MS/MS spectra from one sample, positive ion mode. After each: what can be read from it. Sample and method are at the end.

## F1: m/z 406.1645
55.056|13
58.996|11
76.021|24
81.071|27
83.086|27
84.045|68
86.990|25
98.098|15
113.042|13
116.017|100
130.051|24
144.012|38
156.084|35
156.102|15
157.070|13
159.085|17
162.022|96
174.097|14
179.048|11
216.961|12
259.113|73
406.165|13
Assigned ions: 259.113 C11H19N2O3S+, 116.017 C4H6NOS+, 84.045 C4H6NO+. Ion C16H28N3O7S+, likely [M+H]+ of C16H27N3O7S; structure open. Likely class: Carboxylic acids and derivatives.
Possible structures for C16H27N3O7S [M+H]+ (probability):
- 0.30 CCCC(CC=O)SCC(NC(=O)CCC(N)C(=O)O)C(=O)NCC(=O)O
- 0.70 not listed

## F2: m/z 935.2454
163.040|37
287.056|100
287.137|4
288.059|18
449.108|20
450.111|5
Fragment formulas: 449.108 C21H21O11+, 287.137 C10H23O9+, 287.056 C15H11O6+, 163.040 C9H7O3+. Tentatively O=C(C=Cc1ccc(O)c(O)c1)OC1C(OC2C(Oc3c(-c4ccc(O)cc4)oc4cc(OC5OC(CO)C(O)C(O)C5O)cc(O)c4c3=O)OC(CO)C(O)C2O)OC(CO)C(O)C1O or a related isomer (C42H46O24, [M+H]+).
Possible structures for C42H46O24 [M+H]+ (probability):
- 0.36 O=C(C=Cc1ccc(O)c(O)c1)OC1C(OC2C(Oc3c(-c4ccc(O)cc4)oc4cc(OC5OC(CO)C(O)C(O)C5O)cc(O)c4c3=O)OC(CO)C(O)C2O)OC(CO)C(O)C1O
- 0.06 O=C(C=Cc1ccc(O)c(O)c1)OC1C(O)C(CO)OC(OC2C(Oc3c(-c4ccc(O)cc4)oc4cc(OC5OC(CO)C(O)C(O)C5O)cc(O)c4c3=O)OC(CO)C(O)C2O)C1O
- 0.06 O=C(C=Cc1ccc(O)c(O)c1)OCC1OC(OC2C(Oc3c(-c4ccc(O)cc4)oc4cc(OC5OC(CO)C(O)C(O)C5O)cc(O)c4c3=O)OC(CO)C(O)C2O)C(O)C(O)C1O
- 0.06 O=C(C=Cc1ccc(O)c(O)c1)OCC1OC(Oc2c(-c3ccc(O)cc3)oc3cc(OC4OC(CO)C(O)C(O)C4O)cc(O)c3c2=O)C(OC2OC(CO)C(O)C(O)C2O)C(O)C1O
- 0.46 not listed

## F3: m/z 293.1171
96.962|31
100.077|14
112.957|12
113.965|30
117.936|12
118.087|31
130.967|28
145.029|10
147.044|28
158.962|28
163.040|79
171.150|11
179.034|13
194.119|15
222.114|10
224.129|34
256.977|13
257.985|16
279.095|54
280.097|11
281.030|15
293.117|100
Tentative composition C19H17O3+. Some main peaks are unassigned, so the spectrum may be mixed.

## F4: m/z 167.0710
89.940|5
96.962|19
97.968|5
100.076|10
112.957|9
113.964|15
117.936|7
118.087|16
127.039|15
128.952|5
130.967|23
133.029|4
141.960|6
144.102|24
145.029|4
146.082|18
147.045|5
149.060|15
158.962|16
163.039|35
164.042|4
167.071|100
Losses from the precursor: H2O to 149.060. Fragments: 149.060 C9H9O2+, 133.029 C8H5O2+, 127.039 C6H7O3+. Tentative composition C9H11O3+. Some main peaks are unassigned, so the spectrum may be mixed.

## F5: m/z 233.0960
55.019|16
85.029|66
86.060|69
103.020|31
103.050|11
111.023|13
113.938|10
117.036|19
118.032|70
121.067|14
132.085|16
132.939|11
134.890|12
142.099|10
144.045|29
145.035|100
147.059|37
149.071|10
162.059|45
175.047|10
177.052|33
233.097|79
Fragments with one fitting formula: 86.060 C4H8NO+, 85.029 C4H5O2+, 55.019 C3H3O+. No formula scored well. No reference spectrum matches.

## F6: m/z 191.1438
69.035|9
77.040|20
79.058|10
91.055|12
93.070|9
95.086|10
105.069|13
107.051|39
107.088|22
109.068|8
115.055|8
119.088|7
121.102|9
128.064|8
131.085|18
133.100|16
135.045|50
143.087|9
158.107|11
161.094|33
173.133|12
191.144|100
Losses from the precursor: H2O to 173.133. Assigned ions: 173.133 C13H17+, 105.069 C8H9+, 91.055 C7H7+, 77.040 C6H5+. Ion C13H19O+, likely [M+H]+ of C13H18O; structure open.

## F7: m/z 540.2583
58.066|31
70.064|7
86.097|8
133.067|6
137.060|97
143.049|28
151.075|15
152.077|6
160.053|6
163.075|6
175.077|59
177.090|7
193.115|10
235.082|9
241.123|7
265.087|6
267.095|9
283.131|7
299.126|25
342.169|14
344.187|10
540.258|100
Fragments with one fitting formula: 86.097 C5H12N+, 58.066 C3H8N+. No formula scored well. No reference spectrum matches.

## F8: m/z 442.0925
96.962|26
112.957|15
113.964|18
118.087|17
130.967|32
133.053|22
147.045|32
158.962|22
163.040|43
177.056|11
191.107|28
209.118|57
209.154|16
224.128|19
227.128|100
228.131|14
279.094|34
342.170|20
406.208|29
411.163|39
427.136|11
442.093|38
Fragments with one fitting formula: 118.087 C5H12NO2+. No formula scored well. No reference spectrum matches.
